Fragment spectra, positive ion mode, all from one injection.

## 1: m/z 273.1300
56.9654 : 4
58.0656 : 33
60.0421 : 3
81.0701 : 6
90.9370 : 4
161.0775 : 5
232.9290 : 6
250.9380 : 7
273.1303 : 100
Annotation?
Likely inorganic or metal-containing ion. A better scan would help confirm this. (p = 0.77). Eluted at 2.3 min.

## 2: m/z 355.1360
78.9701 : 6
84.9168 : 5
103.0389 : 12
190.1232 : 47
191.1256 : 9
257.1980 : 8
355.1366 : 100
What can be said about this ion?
By mass alone: 103.0389 C4H7O3+. Eluted at 2.3 min.

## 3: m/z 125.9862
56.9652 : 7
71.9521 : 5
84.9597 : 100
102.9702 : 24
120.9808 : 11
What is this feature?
Likely calcium adduct ion: CaC3H4NO2+. (p = 0.65). Eluted at 2.4 min.

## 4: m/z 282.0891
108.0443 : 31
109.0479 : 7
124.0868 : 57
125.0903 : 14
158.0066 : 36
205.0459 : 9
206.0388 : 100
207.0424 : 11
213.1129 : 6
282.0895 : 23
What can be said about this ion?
By mass alone: 124.0868 C6H10N3+, 108.0443 C6H6NO+. Eluted at 2.4 min.

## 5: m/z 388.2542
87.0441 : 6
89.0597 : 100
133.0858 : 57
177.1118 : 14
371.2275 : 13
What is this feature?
[M+NH4]+ of C16H34O9, probably Octaethylene glycol, OCCOCCOCCOCCOCCOCCOCCOCCO. (p = 0.90). Eluted at 2.5 min.
Structure candidates for C16H34O9 [M+NH4]+, most likely first: Octaethylene glycol, OCCOCCOCCOCCOCCOCCOCCOCCO, p=90%; something else, p=10%
Peaks: 87.0441 = C4H7O2+; 89.0597 = C4H9O2+ (*CCOCCO); 133.0858 = C6H13O3+ (*CCOCCOCCO); 177.1118 = C8H17O4+ (*CCOCCOCCOCCO); 371.2275 = C16H35O9+ loss of NH3

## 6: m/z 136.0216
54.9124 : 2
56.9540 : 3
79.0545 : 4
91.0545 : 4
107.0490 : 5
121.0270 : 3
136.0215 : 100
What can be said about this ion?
Ion formula probably C7H6NS+. Eluted at 2.3 min.

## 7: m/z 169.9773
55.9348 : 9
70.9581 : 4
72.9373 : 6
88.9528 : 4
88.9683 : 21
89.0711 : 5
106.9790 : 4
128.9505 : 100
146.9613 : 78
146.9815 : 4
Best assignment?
Likely inorganic or metal-containing ion. (p = 0.80). Eluted at 2.5 min.

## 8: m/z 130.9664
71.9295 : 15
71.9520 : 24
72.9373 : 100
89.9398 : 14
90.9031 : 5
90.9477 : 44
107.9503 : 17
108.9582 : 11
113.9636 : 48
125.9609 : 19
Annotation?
Likely inorganic or metal-containing ion. (p = 0.80). Eluted at 2.4 min.

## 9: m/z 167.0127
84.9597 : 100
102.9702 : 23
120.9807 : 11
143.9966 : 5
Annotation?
Likely inorganic or metal-containing ion. (p = 0.80). Eluted at 2.6 min.

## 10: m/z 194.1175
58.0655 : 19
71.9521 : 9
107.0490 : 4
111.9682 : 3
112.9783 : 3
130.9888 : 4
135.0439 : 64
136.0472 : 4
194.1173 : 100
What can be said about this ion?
C11H16NO2+; most likely C11H16NO2 as [M]+. No structure assigned. (p = 0.81). Eluted at 2.1 min.
Structure candidates for C11H16NO2 [M]+, most likely first: (4-carboxyphenyl)methyl-trimethylazanium, C[N+](C)(C)Cc1ccc(C(=O)O)cc1, p=48%; (3-carboxyphenyl)methyl-trimethylazanium, C[N+](C)(C)Cc1cccc(C(=O)O)c1, p=3%; something else, p=49%
Peaks: 58.0655 = C3H8N+ loss of C8H8O2; 107.0490 = C7H7O+ loss of C4H9NO; 135.0439 = C8H7O2+ loss of C3H9N; 194.1173 = precursor

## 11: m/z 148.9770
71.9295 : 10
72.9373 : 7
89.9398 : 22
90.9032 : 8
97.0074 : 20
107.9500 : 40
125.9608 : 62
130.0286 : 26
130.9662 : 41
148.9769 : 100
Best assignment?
Likely inorganic or metal-containing ion. (p = 0.80). Eluted at 2.1 min.

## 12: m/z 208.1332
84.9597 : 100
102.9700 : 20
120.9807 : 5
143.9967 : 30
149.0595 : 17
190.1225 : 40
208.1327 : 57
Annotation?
Ion formula C12H18NO2+; adduct and structure open. A better scan would help confirm this. Much of the strong signal is not assigned to this ion. Eluted at 2.2 min.

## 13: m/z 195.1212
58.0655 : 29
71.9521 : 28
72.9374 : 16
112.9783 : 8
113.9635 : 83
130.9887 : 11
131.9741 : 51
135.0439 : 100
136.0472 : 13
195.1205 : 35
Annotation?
Ion formula C11H16NO2+; adduct and structure open. What was isolated is the M+1 isotope of that ion. Eluted at 2.1 min.

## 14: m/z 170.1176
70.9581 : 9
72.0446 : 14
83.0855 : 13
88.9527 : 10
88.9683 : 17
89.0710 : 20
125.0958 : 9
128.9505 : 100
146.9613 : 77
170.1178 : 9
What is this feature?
Ion formula C9H16NO2+; adduct and structure open. Much of the strong signal is not assigned to this ion. Eluted at 2.6 min.

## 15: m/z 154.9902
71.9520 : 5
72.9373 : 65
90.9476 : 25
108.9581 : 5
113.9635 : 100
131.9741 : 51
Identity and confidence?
Likely inorganic or metal-containing ion. (p = 0.80). Eluted at 2.2 min.

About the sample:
Organism: Homo sapiens
Instrument: Q Exactive
Study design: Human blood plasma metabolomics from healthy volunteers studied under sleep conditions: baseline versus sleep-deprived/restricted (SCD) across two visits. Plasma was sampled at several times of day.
Sample metadata: clinical group: sleep deprivation; extract: methanol-water (4:1); method: C18 positive mode Q Exactive; material: blood plasma; time: Visit2; sampling clock time: 11:15
Title: ONR Primary - Human-Plasma
